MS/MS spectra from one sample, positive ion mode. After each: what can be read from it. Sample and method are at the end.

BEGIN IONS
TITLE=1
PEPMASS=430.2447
84.0810 40
99.0446 38
102.0909 127 C5H12NO+
115.0392 130 C5H7O3+
123.1168 154 C9H15+
124.1224 31
159.0654 358 C7H11O4+
176.0930 31
216.1238 999 C10H18NO4+
217.1273 129
242.1384 50 C12H20NO4+ (C9H16O4 lost)
298.2048 23
430.2451 102 precursor
END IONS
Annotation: [M+H]+ of C21H35NO8, probably COC(=O)CCC(=O)OCCN1C(C)(C)CC(OC(=O)CCC(=O)OC)CC1(C)C. Class: Carboxylic acids and derivatives. Eluted at 173 s.
Candidates for C21H35NO8 [M+H]+, with the chance of each: COC(=O)CCC(=O)OCCN1C(C)(C)CC(OC(=O)CCC(=O)OC)CC1(C)C, p=0.78; something else, p=0.22

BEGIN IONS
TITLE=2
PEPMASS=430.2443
81.0698 22
84.0823 44
99.0444 48 C5H7O2+
102.0916 69 C5H12NO+
115.0386 94 C5H7O3+
123.1169 182 C9H15+
159.0655 335 C7H11O4+
160.0675 23
176.0912 48 C7H14NO4+
216.1234 999 C10H18NO4+
217.1276 113
242.1374 67
430.2445 137 precursor
END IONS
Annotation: [M+H]+ of C21H35NO8, probably COC(=O)CCC(=O)OCCN1C(C)(C)CC(OC(=O)CCC(=O)OC)CC1(C)C. Class: Carboxylic acids and derivatives. Eluted at 174 s.
Candidates for C21H35NO8 [M+H]+, with the chance of each: COC(=O)CCC(=O)OCCN1C(C)(C)CC(OC(=O)CCC(=O)OC)CC1(C)C, p=0.78; something else, p=0.22

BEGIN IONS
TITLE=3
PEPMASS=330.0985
97.0652 72 C6H9O+
99.0420 54
107.0863 68 C8H11+
113.0573 62
123.0408 88
123.0821 120
133.1011 58
135.1185 72
137.0623 53
145.0294 61 C9H5O2+ (C8H11NO4 lost)
147.1165 52
149.0608 103 C9H9O2+ (C8H7NO4 lost)
157.0639 78
165.0883 88
181.0856 72
185.0589 82
196.0702 53
197.0603 130 C13H9O2+ (C4H7NO4 lost)
201.0571 75
206.0445 68 C10H8NO4+ (C7H8O2 lost)
213.0580 102
214.0872 95 C13H12NO2+ (C4H4O4 lost)
224.0732 145
225.0719 53
228.0645 110
241.0558 94
242.0804 62
252.0673 135
253.0548 61
270.0757 330 C15H12NO4+ (C2H4O2 lost)
280.0648 74
298.0719 999 C16H12NO5+ (CH4O lost)
299.0742 204
300.0500 53 C15H10NO6+ (C2H6 lost)
300.0780 54
330.0989 72 precursor
END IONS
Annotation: C17H16NO6+; most likely C17H15NO6 as [M+H]+. No structure assigned. A better scan would help confirm this. Eluted at 207 s.

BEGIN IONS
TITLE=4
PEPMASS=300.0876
123.0815 33
129.0675 62
133.0640 22
139.0527 40
141.0711 37
145.0498 20
157.0646 173 C11H9O+ (C5H5NO4 lost)
162.0547 175 C9H8NO2+ (C7H6O3 lost)
163.0616 37
167.0484 49
169.0654 134 C12H9O+ (C4H5NO4 lost)
170.0639 21
180.0659 37
185.0600 423 C12H9O2+ (C4H5NO3 lost)
186.0632 52
195.0437 33
197.0602 418 C13H9O2+ (C3H5NO3 lost)
198.0615 64
213.0550 999 C13H9O3+ (C3H5NO2 lost)
214.0599 146
215.0648 35
225.0556 53 C14H9O3+ (C2H5NO2 lost)
226.0540 27
241.0495 452 C14H9O4+ (C2H5NO lost)
242.0536 62
243.0671 103
244.0672 34
269.0448 72 C15H9O5+ (CH5N lost)
271.0823 51
272.0896 32
282.0373 37
300.0867 725 precursor
END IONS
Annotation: C16H14NO5+; most likely C16H13NO5 as [M+H]+. No structure assigned. Eluted at 191 s.

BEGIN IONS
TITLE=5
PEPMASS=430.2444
81.0708 45 C6H9+
84.0803 27
99.0447 76 C5H7O2+
102.0913 44 C5H12NO+
115.0394 122 C5H7O3+
123.1172 155 C9H15+
159.0653 385 C7H11O4+
176.0916 27
216.1237 999 C10H18NO4+
217.1278 102
242.1404 50
430.2447 59 precursor
END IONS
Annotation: [M+H]+ of C21H35NO8, probably COC(=O)CCC(=O)OCCN1C(C)(C)CC(OC(=O)CCC(=O)OC)CC1(C)C. Class: Carboxylic acids and derivatives. Eluted at 178 s.
Candidates for C21H35NO8 [M+H]+, with the chance of each: COC(=O)CCC(=O)OCCN1C(C)(C)CC(OC(=O)CCC(=O)OC)CC1(C)C, p=0.78; something else, p=0.22

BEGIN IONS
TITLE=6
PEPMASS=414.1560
81.0687 55
121.0276 28
124.0393 265 C6H6NO2+
125.0435 21
149.0584 27
150.0560 22
161.0616 31
163.0401 41 C9H7O3+
165.0538 23
167.0343 999 C8H7O4+
168.0379 104
175.0370 55
175.0753 30
179.0692 31
179.1056 25
193.0506 47 C10H9O4+
195.0285 358 C9H7O5+
196.0309 35
205.0502 22
209.0839 40
213.0552 49 C13H9O3+
217.0465 20
241.0483 40
269.0442 47 C15H9O5+ (C7H15NO2 lost)
273.1125 31
286.0710 24
291.1200 22
324.0833 75
414.1554 115 precursor
END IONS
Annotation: C22H24NO7+; most likely C22H23NO7 as [M+H]+. No structure assigned. Eluted at 178 s.

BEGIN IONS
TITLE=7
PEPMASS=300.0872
91.0542 131 C7H7+
97.0657 20
111.0817 26
119.0496 278 C8H7O+ (C8H7NO4 lost)
123.0821 31
137.0971 23
147.0443 999 C9H7O2+ (C7H7NO3 lost)
148.0472 67
157.0622 64
159.1194 27
167.0507 31
184.0750 68
185.0605 103 C12H9O2+ (C4H5NO3 lost)
186.0640 23
194.0625 21
212.0738 63
213.0550 195 C13H9O3+ (C3H5NO2 lost)
214.0595 20
219.0299 23
222.0544 45
240.0677 136
241.0678 66
242.0549 20
268.0611 274 C15H10NO4+ (CH4O lost)
269.0664 242
270.0724 52
300.0883 43 precursor
END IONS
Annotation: C16H14NO5+; most likely C16H13NO5 as [M+H]+. No structure assigned. A better scan would help confirm this. Eluted at 199 s.
Candidates for C16H13NO5 [M+H]+, with the chance of each: Avenanthramide A, O=C(C=Cc1ccc(O)cc1)Nc1ccc(O)cc1C(=O)O, p=0.24; O=C(C=Cc1ccc(O)cc1)Nc1cc(O)ccc1C(=O)O, p=0.08; something else, p=0.68

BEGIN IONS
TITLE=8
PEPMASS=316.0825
93.0705 56 C7H9+
105.0338 140 C7H5O+
109.0629 52
109.1040 87
113.0598 49 C6H9O2+
123.0803 158
137.0245 46 C7H5O3+ (C9H9NO3 lost)
146.0248 466
149.0609 270 C9H9O2+ (C7H5NO4 lost)
156.1028 74
159.0701 58
165.0243 49
172.0773 177
173.0818 59
177.1291 56
182.0625 131
183.0424 64
185.0463 65
192.0505 82
200.0719 402 C12H10NO2+ (C4H4O4 lost)
201.0744 106
210.0571 110
228.0658 999 C13H10NO3+ (C3H4O3 lost)
229.0686 86
235.1473 56
238.0545 115
256.0621 858
257.0645 79
258.0479 47
271.0966 52
284.0558 798 C15H10NO5+ (CH4O lost)
285.0563 140
END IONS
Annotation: C16H14NO6+; most likely C16H13NO6 as [M+H]+. No structure assigned. Eluted at 191 s.

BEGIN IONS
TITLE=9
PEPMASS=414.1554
81.0711 37
123.0547 25
124.0395 250 C6H6NO2+
125.0428 28
161.0609 21
163.0404 51
167.0341 999 C8H7O4+
168.0374 83
175.0762 27
177.0538 22
191.0335 22
193.0488 46
195.0287 411 C9H7O5+
196.0319 40
205.0484 51
217.0485 22
229.1226 30
273.1118 41 C16H17O4+ (C6H7NO3 lost)
414.1559 96 precursor
END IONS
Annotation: C22H24NO7+; most likely C22H23NO7 as [M+H]+. No structure assigned. Eluted at 177 s.

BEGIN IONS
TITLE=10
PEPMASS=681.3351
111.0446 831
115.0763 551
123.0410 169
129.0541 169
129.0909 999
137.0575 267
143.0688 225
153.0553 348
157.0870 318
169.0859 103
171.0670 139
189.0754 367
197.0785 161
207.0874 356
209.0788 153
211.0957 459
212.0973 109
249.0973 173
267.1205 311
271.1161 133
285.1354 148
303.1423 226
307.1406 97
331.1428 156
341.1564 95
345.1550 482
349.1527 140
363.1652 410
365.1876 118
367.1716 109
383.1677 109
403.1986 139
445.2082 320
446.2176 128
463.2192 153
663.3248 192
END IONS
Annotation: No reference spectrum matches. No formula scored well. Neutral losses: H2O to 663.3248. Small ions: 171.0670 C9H7N4+, 153.0553 C8H9O3+, 111.0446 C6H7O2+. Eluted at 270 s.

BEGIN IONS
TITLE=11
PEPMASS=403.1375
95.0865 87 C7H11+
97.0632 75 C4H10NaO+
99.0460 70
107.0858 41 C8H11+
109.0641 40
119.0852 55 C9H11+
121.0626 35
123.0404 31
125.0586 32
125.0994 35
133.1005 57
137.0595 46 C8H9O2+
139.0758 64 C8H11O2+
163.0394 999 C9H7O3+
164.0414 111
165.0588 33
169.0852 32
177.0902 38
181.0502 390 C9H9O4+
183.0621 33
187.1495 282 C14H19+
189.1287 32
189.1638 86 C14H21+
192.1008 221
195.0990 34
197.0795 55 C8H14NaO4+
205.1651 41
255.1274 38
265.1078 35
351.1948 90
369.2053 56
387.2145 364
388.2258 34
400.2867 47
401.2972 67
403.1400 162 precursor
END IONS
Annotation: Ion formula probably C19H24NaO8+. A better scan would help confirm this. Eluted at 237 s.

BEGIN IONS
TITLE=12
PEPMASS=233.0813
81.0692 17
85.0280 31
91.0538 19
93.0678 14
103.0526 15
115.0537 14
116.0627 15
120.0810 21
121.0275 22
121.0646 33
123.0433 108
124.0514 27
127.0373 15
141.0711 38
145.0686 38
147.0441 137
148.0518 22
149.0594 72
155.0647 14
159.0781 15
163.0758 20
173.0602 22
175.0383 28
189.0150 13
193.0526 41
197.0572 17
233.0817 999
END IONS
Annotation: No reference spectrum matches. No formula scored well. Neutral losses: C2H4O2 to 173.0602. Eluted at 160 s.

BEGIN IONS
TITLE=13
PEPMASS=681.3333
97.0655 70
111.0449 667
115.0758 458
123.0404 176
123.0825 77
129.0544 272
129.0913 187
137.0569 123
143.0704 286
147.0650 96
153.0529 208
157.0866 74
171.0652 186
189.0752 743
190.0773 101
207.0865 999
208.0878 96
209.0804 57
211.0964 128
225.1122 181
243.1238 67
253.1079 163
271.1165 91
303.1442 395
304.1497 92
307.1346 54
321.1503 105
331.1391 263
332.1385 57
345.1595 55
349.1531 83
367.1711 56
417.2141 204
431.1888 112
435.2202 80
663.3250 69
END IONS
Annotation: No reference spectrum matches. No formula scored well. Small ions: 157.0866 C8H13O3+, 143.0704 C7H11O3+, 129.0913 C7H13O2+, 115.0758 C6H11O2+, 111.0449 C6H7O2+, 97.0655 C6H9O+. Eluted at 269 s.

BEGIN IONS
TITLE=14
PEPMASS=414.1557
81.0702 38
99.0797 35
121.0276 43
121.0574 26
124.0401 309 C6H6NO2+
161.0599 34
163.0412 45
167.0341 999 C8H7O4+
168.0359 109
169.0413 32
175.0396 27
175.0747 73
179.0298 27
191.0332 68
193.0493 55 C10H9O4+
194.0547 23
195.0294 452 C9H7O5+
195.0978 29
196.0318 57
205.0497 62 C11H9O4+
209.0826 42
217.0483 33
217.1271 24
223.0966 34
227.0594 26
245.0715 46
255.1224 51 C13H19O5+ (C9H5NO2 lost)
256.1084 25
261.0429 32
263.0856 37
273.1122 41 C16H17O4+ (C6H7NO3 lost)
283.1133 23
322.0744 52
323.0736 24
323.1382 25
414.1562 106 precursor
END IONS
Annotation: C22H24NO7+; most likely C22H23NO7 as [M+H]+. No structure assigned. Eluted at 184 s.

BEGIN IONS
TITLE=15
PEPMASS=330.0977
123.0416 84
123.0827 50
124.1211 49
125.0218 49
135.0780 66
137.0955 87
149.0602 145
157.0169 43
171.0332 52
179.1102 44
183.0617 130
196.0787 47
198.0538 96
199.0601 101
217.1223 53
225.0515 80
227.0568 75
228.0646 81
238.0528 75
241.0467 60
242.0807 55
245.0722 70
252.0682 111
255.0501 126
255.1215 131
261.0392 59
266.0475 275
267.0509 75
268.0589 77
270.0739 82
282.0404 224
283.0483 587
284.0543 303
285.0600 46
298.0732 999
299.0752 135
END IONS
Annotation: Composition C17H16NO6+; not identified further. Eluted at 184 s.

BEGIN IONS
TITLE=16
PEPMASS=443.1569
120.0801 66 C8H10N+
123.1159 96
148.0441 154
150.0563 61
189.0574 93
190.0593 59
202.1088 162 C9H16NO4+
216.1277 99
239.0880 82 C7H15N2O7+
241.0516 117
243.0573 111
245.0901 78
253.1022 76
257.0432 74
267.1216 69
268.0652 111
269.0434 311 C13H7N3O4+•
269.1383 88
270.0421 55
281.1020 77 C14H17O6+ (C7H6N4O lost)
286.0719 999 C15H12NO5+ (C6H11N3O2 lost)
287.0768 92
296.0532 185
298.0679 142 C11H12N3O7+ (C10H11N lost)
312.0932 204
338.1005 427 C17H14N4O4+•
339.1085 246 C17H15N4O4+ (C4H8O3 lost)
340.1230 117
364.1010 56
380.1224 193
381.1291 61
383.1254 241 C20H19N2O6+ (CH4N2O lost)
384.1096 719 C20H18NO7+ (CH5N3 lost)
385.1100 143
443.1580 828 precursor
END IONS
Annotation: Ion formula probably C21H23N4O7+. Eluted at 163 s.
Candidates for C21H22N4O7 [M+H]+, with the chance of each: NC(N)=NCCCC(N=c1oc2c(c(O)c1-c1ccc(O)cc1)C(=O)CC(O)=C2)C(=O)O, p=0.11; NC(N)=NCCCC(NC(=O)COc1ccc2c(c1)OC(=Cc1ccco1)C2=O)C(=O)O, p=0.08; N=C(N)NCCCC(NC(=O)c1cc(O)c2c(c1)Cc1cc(O)cc(O)c1C2=O)C(=O)O (in silico), p=0.05; something else, p=0.76

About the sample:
Source: Coniochaeta discospora
MS platform: impact HD
Study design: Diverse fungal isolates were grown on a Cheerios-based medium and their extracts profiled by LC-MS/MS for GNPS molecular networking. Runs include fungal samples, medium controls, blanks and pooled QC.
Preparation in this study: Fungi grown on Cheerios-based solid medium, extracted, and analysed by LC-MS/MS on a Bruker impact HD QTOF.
Medium: Cheerios-based medium
Material: fungal culture extract
Project: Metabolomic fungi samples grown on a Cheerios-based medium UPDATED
Tags: Metabolomic, fungi, Microbes, Cheerios
Repository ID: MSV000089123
